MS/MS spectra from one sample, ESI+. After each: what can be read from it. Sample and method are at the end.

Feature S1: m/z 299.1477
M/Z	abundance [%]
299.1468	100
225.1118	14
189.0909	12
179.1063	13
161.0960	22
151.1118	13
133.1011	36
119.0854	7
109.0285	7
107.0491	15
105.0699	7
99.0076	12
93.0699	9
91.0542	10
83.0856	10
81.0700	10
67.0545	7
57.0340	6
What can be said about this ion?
Mass differences fit C6H12O6 to 119.0854. By mass alone: 151.1118 C10H15O+, 133.1011 C10H13+, 119.0854 C9H11+, 109.0285 C6H5O2+, 107.0491 C7H7O+, 105.0699 C8H9+, 99.0076 C4H3O3+, 93.0699 C7H9+, 91.0542 C7H7+, 83.0856 C6H11+, 81.0700 C6H9+, 67.0545 C5H7+, 57.0340 C3H5O+. Often a marker: 91.0542 (benzyl or tropylium); isomers are possible. Formula candidates: C15H23O6+ (96% of fragment height). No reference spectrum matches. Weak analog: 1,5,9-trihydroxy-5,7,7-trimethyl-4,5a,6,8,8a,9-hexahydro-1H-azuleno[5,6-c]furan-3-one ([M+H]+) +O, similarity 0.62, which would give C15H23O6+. It comes off at 212 s.

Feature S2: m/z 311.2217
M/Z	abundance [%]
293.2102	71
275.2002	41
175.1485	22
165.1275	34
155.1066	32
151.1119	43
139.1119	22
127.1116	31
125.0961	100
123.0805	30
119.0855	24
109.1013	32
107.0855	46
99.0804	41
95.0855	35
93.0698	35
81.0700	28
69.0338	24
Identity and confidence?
Mass differences fit H2O to 293.2102, 2 H2O to 275.2002. By mass alone: 165.1275 C11H17O+, 155.1066 C9H15O2+, 151.1119 C10H15O+, 139.1119 C9H15O+, 127.1116 C8H15O+, 125.0961 C8H13O+, 123.0805 C8H11O+, 119.0855 C9H11+, 109.1013 C8H13+, 107.0855 C8H11+, 99.0804 C6H11O+, 95.0855 C7H11+, 93.0698 C7H9+, 81.0700 C6H9+, 69.0338 C4H5O+. No formula scored well. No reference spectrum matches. It comes off at 226 s.

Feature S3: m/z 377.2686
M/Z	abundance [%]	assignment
179.0700	49	C10H11O3+
151.0752	47	C9H11O2+
145.1009	47	C11H13+
135.0805	50	C9H11O+
133.1012	48	C10H13+
127.1117	59	C8H15O+
127.0753	55	C7H11O2+
125.0960	100	C8H13O+
123.0804	64	C8H11O+
121.1010	49	C9H13+
109.1012	91	C8H13+
109.0649	55	C7H9O+
107.0856	66	C8H11+
99.0439	80	C5H7O2+
95.0855	46	C7H11+
93.0701	61	C7H9+
81.0699	47	C6H9+
71.0495	47	C4H7O+
Which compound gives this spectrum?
Likely formula C23H36O4 ([M+H]+, ion C23H37O4+). A better scan would help confirm this. Confidence 0.83. It comes off at 224 s.

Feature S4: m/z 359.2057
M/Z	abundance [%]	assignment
359.2068	36	precursor
327.1223	32
253.0855	19
231.1223	23	C11H19O5+
175.0965	33	C8H15O4+
161.0809	19	C7H13O4+
143.0702	73	C7H11O3+
129.0909	20	C7H13O2+
125.0960	36	C8H13O+
125.0598	16	C7H9O2+
111.0804	47	C7H11O+
107.0856	16	C8H11+
97.1012	38	C7H13+
97.0648	17	C6H9O+
83.0857	100	C6H11+
79.0544	24	C6H7+
69.0702	61	C5H9+
55.0547	44	C4H7+
Best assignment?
Ion formula probably C18H31O7+. Confidence 0.57. It comes off at 234 s.
Ranked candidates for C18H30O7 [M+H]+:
9-[(8-carboxyoctanoyl)oxy]-9-oxononanoic acid, O=C(O)CCCCCCCC(=O)OC(=O)CCCCCCCC(=O)O, p=0.16
something else, p=0.84

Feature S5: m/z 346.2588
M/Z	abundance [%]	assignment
346.2590	15	precursor
328.2482	6	C18H34NO4+ (H2O lost)
293.2107	4	C18H29O3+ (2 H2O + NH3 lost)
232.1543	4	C11H22NO4+
214.1436	7	C11H20NO3+
211.1326	12
196.1330	10
184.0733	4
173.1171	12	C9H17O3+
160.1332	10	C8H18NO2+
155.1065	3
142.1226	14	C8H16NO+
139.1117	4	C9H15O+
130.1226	22	C7H16NO+
99.0804	7	C6H11O+
71.0857	4
70.0655	5	C4H8N+
60.0448	100	C2H6NO+
Identity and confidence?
Likely formula C18H35NO5 ([M+H]+, ion C18H36NO5+). A better scan would help confirm this. Confidence 0.83. It comes off at 220 s.

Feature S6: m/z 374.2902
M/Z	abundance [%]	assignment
374.2889	50	precursor
311.2212	100	C18H31O4+ (C2H9NO lost)
293.2111	61	C18H29O3+ (C2H11NO2 lost)
275.2009	30	C18H27O2+ (C2H13NO3 lost)
211.1692	86	C13H23O2+
193.1586	52	C13H21O+
189.1275	18	C13H17O+
188.1640	23	C10H22NO2+
175.1482	18	C13H19+
155.1066	29	C9H15O2+
127.1116	33	C8H15O+
125.0960	20	C8H13O+
123.0804	25	C8H11O+
121.1009	16	C9H13+
109.1012	21	C8H13+
107.0855	26	C8H11+
99.0441	24	C5H7O2+
88.0758	38	C4H10NO+
Identity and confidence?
Ion formula probably C20H40NO5+. A better scan would help confirm this. Confidence 0.76. It comes off at 239 s.

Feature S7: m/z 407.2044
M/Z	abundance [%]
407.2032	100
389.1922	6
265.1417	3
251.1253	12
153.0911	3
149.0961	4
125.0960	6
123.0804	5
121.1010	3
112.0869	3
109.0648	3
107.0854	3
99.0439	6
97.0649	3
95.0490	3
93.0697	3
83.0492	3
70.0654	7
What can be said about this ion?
By mass alone: 153.0911 C9H13O2+, 149.0961 C10H13O+, 125.0960 C8H13O+, 123.0804 C8H11O+, 121.1010 C9H13+, 112.0869 C5H10N3+, 109.0648 C7H9O+, 107.0854 C8H11+, 99.0439 C5H7O2+, 97.0649 C6H9O+, 95.0490 C6H7O+, 93.0697 C7H9+, 83.0492 C5H7O+, 70.0654 C4H8N+. Often a marker: 70.0654 (proline immonium); isomers are possible. Formula candidates: C18H27N6O5+ (100% of fragment height). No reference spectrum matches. It comes off at 239 s.

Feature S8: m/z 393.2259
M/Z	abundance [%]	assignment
393.2251	100	precursor
375.2155	11
205.1221	10	C13H17O2+
163.1115	10	C11H15O+
153.0908	8	C9H13O2+
138.0632	11
137.0958	7	C9H13O+
137.0598	15	C8H9O2+
135.0803	9	C9H11O+
125.0961	21	C8H13O+
123.0807	11	C8H11O+
109.1012	8	C8H13+
109.0647	10	C7H9O+
107.0856	9	C8H11+
99.0441	15	C5H7O2+
95.0491	8	C6H7O+
93.0700	10	C7H9+
71.0494	8	C4H7O+
What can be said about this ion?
Likely formula C20H34O6 ([M+Na]+, ion C20H34NaO6+). Confidence 0.75. It comes off at 224 s.

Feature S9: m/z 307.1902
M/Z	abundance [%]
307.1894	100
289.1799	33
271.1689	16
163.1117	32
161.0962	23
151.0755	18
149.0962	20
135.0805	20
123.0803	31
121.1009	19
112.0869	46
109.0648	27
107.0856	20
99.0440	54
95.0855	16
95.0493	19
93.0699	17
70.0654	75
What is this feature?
Mass differences fit H2O to 289.1799, 2 H2O to 271.1689. By mass alone: 163.1117 C11H15O+, 151.0755 C9H11O2+, 149.0962 C10H13O+, 135.0805 C9H11O+, 123.0803 C8H11O+, 121.1009 C9H13+, 112.0869 C5H10N3+, 109.0648 C7H9O+, 107.0856 C8H11+, 99.0440 C5H7O2+, 95.0855 C7H11+, 95.0493 C6H7O+, 93.0699 C7H9+, 70.0654 C4H8N+. Often a marker: 70.0654 (proline immonium); isomers are possible. No formula scored well. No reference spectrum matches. It comes off at 217 s.

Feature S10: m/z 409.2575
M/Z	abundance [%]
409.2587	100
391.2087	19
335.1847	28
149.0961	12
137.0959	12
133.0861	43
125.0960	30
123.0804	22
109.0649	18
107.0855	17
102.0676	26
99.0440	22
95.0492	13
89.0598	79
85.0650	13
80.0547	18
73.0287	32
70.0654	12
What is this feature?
By mass alone: 149.0961 C10H13O+, 137.0959 C9H13O+, 133.0861 C6H13O3+, 125.0960 C8H13O+, 123.0804 C8H11O+, 109.0649 C7H9O+, 107.0855 C8H11+, 99.0440 C5H7O2+, 95.0492 C6H7O+, 89.0598 C4H9O2+, 85.0650 C5H9O+, 73.0287 C3H5O2+, 70.0654 C4H8N+. Often a marker: 133.0861 (polyethylene glycol unit), 89.0598 (polyethylene glycol unit), 70.0654 (proline immonium); isomers are possible. No formula scored well. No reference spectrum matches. It comes off at 225 s.

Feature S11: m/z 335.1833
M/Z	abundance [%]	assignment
335.1823	100	precursor
317.1733	5
249.1454	4	C13H22NaO3+ (C4H6O2 lost)
189.1271	3	C13H17O+
181.0494	19	C9H9O4+
159.1162	2	C12H15+
147.1167	2	C11H15+
137.0595	2	C8H9O2+
125.0961	2	C8H13O+
123.0801	2	C8H11O+
123.0421	2	C5H8NaO2+
119.0854	3	C9H11+
109.0646	4	C7H9O+
107.0849	3	C8H11+
99.0442	4	C5H7O2+
95.0854	2	C7H11+
95.0490	3	C6H7O+
93.0699	2	C7H9+
Best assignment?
Ion formula probably C17H28NaO5+. This ion alone may not settle the call. Confidence 0.83. It comes off at 221 s.

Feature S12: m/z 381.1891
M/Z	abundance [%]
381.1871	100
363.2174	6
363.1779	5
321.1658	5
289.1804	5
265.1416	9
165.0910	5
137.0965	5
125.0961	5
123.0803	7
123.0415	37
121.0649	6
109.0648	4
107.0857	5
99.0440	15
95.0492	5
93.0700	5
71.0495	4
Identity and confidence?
Mass differences fit H2O to 363.1779. By mass alone: 165.0910 C10H13O2+, 137.0965 C9H13O+, 125.0961 C8H13O+, 123.0803 C8H11O+, 121.0649 C8H9O+, 109.0648 C7H9O+, 107.0857 C8H11+, 99.0440 C5H7O2+, 95.0492 C6H7O+, 93.0700 C7H9+, 71.0495 C4H7O+. No formula scored well. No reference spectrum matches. It comes off at 224 s.

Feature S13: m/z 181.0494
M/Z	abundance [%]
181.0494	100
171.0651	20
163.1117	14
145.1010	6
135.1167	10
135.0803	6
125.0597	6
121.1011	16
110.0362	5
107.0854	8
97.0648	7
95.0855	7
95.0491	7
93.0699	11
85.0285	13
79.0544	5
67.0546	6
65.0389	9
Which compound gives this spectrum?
Ion formula C9H9O4+; adduct and structure open. It comes off at 238 s.

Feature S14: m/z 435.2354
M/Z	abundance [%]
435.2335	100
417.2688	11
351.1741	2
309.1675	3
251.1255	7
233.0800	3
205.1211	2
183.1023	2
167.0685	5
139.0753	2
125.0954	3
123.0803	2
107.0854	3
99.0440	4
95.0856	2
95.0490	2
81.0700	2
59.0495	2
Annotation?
By mass alone: 139.0753 C8H11O2+, 123.0803 C8H11O+, 107.0854 C8H11+, 99.0440 C5H7O2+, 95.0856 C7H11+, 95.0490 C6H7O+, 81.0700 C6H9+, 59.0495 C3H7O+. No formula scored well. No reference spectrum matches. It comes off at 223 s.

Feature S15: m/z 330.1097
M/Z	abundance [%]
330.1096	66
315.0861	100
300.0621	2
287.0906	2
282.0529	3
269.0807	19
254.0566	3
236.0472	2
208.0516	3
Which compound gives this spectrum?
Reads as metal adduct ion. Confidence 0.59. It comes off at 232 s.

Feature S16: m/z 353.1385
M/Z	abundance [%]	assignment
353.1412	30	precursor
335.2328	100
335.1843	14
321.1118	36	C20H17O4+ (CH4O lost)
317.2223	20
317.1741	9
293.1168	10	C19H17O3+ (C2H4O2 lost)
289.0858	19	C19H13O3+ (C2H8O2 lost)
261.0911	13	C18H13O2+ (C3H8O3 lost)
237.0987	18
199.0753	19	C13H11O2+
191.0699	47	C11H11O3+
167.0703	70	C9H11O3+
131.0491	8	C9H7O+
125.0959	11	C8H13O+
123.0805	10	C8H11O+
107.0495	15	C7H7O+
99.0442	11	C5H7O2+
Identity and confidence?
Ion formula probably C21H21O5+. Confidence 0.70. It comes off at 216 s.

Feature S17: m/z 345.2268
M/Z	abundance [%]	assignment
345.2308	20	precursor
217.1433	46	C11H21O4+
143.1065	11	C8H15O2+
129.0908	20	C7H13O2+
125.0960	45	C8H13O+
111.0804	38	C7H11O+
107.0855	20	C8H11+
97.1012	46	C7H13+
93.0699	18	C7H9+
91.0540	6	C7H7+
83.0856	100	C6H11+
83.0491	5	C5H7O+
81.0699	14	C6H9+
79.0544	24	C6H7+
70.0654	5
69.0701	20	C5H9+
67.0545	13	C5H7+
55.0547	49	C4H7+
Annotation?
Ion formula probably C18H33O6+. It comes off at 237 s.

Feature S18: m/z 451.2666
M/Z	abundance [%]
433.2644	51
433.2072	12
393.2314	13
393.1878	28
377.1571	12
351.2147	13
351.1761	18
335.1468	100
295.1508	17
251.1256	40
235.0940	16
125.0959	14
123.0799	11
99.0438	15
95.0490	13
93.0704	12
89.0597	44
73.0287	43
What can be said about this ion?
By mass alone: 125.0959 C8H13O+, 123.0799 C8H11O+, 99.0438 C5H7O2+, 95.0490 C6H7O+, 89.0597 C4H9O2+, 73.0287 C3H5O2+. Often a marker: 89.0597 (polyethylene glycol unit); isomers are possible. No formula scored well. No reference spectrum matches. It comes off at 220 s.

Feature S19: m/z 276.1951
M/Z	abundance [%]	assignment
276.1957	100	precursor
258.1911	1
232.1122	2
230.1193	1
190.1306	5
189.1268	2	C13H17O+ (C4H9NO lost)
177.1146	11
176.1062	1	C11H14NO+
171.1154	1
162.0905	3	C10H12NO+
160.1116	4	C11H14N+
152.0421	2
151.0390	1
148.1202	1
148.0754	1	C9H10NO+
133.1008	1	C10H13+
133.0888	2
99.0439	1	C5H7O2+
What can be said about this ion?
Ion formula probably C17H26NO2+. Confidence 0.71. It comes off at 219 s.

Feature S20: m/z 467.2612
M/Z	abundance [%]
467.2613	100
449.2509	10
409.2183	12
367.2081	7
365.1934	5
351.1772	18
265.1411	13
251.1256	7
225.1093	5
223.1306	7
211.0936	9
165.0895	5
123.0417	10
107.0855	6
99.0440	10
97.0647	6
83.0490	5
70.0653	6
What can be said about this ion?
Mass differences fit H2O to 449.2509. By mass alone: 107.0855 C8H11+, 99.0440 C5H7O2+, 97.0647 C6H9O+, 83.0490 C5H7O+, 70.0653 C4H8N+. Often a marker: 70.0653 (proline immonium); isomers are possible. No formula scored well. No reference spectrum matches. It comes off at 236 s.

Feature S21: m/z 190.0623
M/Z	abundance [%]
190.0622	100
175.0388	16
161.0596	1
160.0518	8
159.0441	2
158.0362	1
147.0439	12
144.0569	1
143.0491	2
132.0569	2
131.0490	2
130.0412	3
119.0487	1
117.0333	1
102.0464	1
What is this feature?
Probably not a sample metabolite as such: calcium adduct ion, CaC5H14N2O3+. Confidence 0.70. It comes off at 232 s.

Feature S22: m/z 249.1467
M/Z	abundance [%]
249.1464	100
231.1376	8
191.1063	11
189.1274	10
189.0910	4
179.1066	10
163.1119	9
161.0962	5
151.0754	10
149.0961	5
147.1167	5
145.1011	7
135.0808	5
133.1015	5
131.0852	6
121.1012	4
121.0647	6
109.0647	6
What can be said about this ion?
By mass alone: 163.1119 C11H15O+, 151.0754 C9H11O2+, 149.0961 C10H13O+, 147.1167 C11H15+, 145.1011 C11H13+, 131.0852 C10H11+, 121.1012 C9H13+, 121.0647 C8H9O+, 109.0647 C7H9O+. No formula scored well. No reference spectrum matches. It comes off at 218 s.

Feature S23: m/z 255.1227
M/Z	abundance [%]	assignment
219.1378	3
209.1531	13
169.0859	100	C9H13O3+ (C4H6O2 lost)
151.1115	4	C10H15O+
151.0751	10	C9H11O2+
149.0598	37	C9H9O2+
141.0910	32	C8H13O2+
135.1167	3
123.0805	11	C8H11O+
109.0648	3
107.0856	3
105.0336	9	C7H5O+
95.0855	8	C7H11+
95.0491	3
93.0701	3
81.0701	4	C6H9+
71.0494	7	C4H7O+
69.0339	5	C4H5O+
What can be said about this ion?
Likely formula C13H18O5 ([M+H]+, ion C13H19O5+). Confidence 0.86. It comes off at 217 s.

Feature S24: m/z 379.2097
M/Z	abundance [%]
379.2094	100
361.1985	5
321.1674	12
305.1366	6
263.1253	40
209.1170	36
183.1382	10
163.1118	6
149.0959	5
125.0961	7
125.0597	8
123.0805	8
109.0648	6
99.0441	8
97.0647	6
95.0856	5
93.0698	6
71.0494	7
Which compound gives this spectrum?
Mass differences fit H2O to 361.1985. By mass alone: 163.1118 C11H15O+, 149.0959 C10H13O+, 125.0961 C8H13O+, 125.0597 C7H9O2+, 123.0805 C8H11O+, 109.0648 C7H9O+, 99.0441 C5H7O2+, 97.0647 C6H9O+, 95.0856 C7H11+, 93.0698 C7H9+, 71.0494 C4H7O+. No formula scored well. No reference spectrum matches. It comes off at 222 s.

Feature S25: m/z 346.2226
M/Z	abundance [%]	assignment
151.0755	14	C9H11O2+
143.1067	69	C8H15O2+
130.1227	13
125.0961	100	C8H13O+
125.0597	27	C7H9O2+
123.0804	11	C8H11O+
107.0855	70	C8H11+
105.0700	12	C8H9+
97.1012	31	C7H13+
95.0855	15	C7H11+
93.0699	12	C7H9+
85.0649	19	C5H9O+
83.0856	13	C6H11+
81.0700	15	C6H9+
71.0494	36	C4H7O+
69.0702	12	C5H9+
59.0496	86	C3H7O+
55.0547	14	C4H7+
Annotation?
Likely formula C17H28O6 ([M+NH4]+, ion C17H32NO6+). Confidence 0.74. It comes off at 215 s.

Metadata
Source given for the study: environmental samples
Acquired on: Q Exactive
Method: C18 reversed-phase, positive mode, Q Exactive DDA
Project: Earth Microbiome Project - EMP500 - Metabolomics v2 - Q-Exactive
